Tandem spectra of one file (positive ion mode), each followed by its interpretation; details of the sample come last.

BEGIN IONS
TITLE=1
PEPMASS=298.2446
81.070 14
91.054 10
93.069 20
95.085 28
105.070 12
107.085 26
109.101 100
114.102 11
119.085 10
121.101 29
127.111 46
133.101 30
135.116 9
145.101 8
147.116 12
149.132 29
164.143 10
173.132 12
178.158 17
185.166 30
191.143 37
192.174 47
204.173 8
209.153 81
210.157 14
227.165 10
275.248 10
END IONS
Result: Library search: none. Formula: undetermined. Fragments with one fitting formula: 95.085 C7H11+, 93.069 C7H9+, 91.054 C7H7+, 81.070 C6H9+. Eluted at 6.6 min.

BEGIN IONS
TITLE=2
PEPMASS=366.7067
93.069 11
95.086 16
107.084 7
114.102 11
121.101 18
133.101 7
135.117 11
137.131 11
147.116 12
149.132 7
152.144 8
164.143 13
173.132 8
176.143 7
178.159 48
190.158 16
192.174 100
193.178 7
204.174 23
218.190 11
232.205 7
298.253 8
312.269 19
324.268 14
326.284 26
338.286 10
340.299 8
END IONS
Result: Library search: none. Formula: undetermined. Fragments with one fitting formula: 152.144 C10H18N+, 135.117 C10H15+, 133.101 C10H13+, 95.086 C7H11+. Eluted at 6.8 min.

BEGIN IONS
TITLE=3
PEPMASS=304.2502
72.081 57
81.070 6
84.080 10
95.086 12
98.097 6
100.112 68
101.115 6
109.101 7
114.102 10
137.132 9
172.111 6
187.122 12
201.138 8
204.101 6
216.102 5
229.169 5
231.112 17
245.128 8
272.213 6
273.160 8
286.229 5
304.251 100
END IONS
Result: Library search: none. Formula: undetermined. Fragments with one fitting formula: 100.112 C6H14N+, 98.097 C6H12N+, 95.086 C7H11+, 84.080 C5H10N+, 81.070 C6H9+, 72.081 C4H10N+. Eluted at 6.9 min.

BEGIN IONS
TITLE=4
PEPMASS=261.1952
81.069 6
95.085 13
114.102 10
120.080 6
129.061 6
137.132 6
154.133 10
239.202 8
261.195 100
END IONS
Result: Tentative composition C16H25N2O+. This scan alone may not settle the call. Eluted at 7.0 min.

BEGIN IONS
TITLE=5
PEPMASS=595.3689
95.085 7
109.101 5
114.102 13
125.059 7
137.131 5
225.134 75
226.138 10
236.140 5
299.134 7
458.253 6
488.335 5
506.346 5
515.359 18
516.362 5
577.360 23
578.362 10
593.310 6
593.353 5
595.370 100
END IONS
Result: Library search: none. Formula: undetermined. Mass differences fit H2O to 577.360. Fragments with one fitting formula: 109.101 C8H13+, 95.085 C7H11+. Eluted at 7.0 min.

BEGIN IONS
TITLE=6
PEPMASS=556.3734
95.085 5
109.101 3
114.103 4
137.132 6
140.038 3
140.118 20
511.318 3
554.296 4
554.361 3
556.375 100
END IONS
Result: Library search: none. Formula candidates: C32H50N3O5+ (90% of fragment height). Mass differences fit C2H7N to 511.318. Eluted at 7.2 min.

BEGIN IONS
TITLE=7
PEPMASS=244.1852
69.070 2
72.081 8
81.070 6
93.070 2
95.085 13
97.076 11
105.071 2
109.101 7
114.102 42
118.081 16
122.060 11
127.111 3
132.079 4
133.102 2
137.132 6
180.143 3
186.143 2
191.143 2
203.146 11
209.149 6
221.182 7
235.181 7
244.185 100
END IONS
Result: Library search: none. Formula: undetermined. Mass differences fit H2O + NH3 to 209.149. Fragments with one fitting formula: 109.101 C8H13+, 97.076 C5H9N2+, 81.070 C6H9+, 72.081 C4H10N+, 69.070 C5H9+. Eluted at 7.2 min.

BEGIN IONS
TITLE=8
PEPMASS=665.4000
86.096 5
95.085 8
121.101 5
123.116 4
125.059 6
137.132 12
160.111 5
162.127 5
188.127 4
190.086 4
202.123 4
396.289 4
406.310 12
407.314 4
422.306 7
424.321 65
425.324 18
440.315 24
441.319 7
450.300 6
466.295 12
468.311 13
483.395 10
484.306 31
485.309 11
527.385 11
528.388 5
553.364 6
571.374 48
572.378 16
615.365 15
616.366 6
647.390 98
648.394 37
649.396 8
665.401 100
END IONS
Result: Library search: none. Formula candidates: C35H57N2O10+ (97% of fragment height). Mass differences fit H2O to 647.390. Fragments with one fitting formula: 95.085 C7H11+. Eluted at 7.2 min.

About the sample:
Source: Dictyonella (sponge)
Sample: material: frozen sponge tissue; method: C18 reversed phase, positive ESI, Bruker ImpactII Qq-TOF; setting: Solomon Islands; extract: dichloromethane-methanol (1:1)
Data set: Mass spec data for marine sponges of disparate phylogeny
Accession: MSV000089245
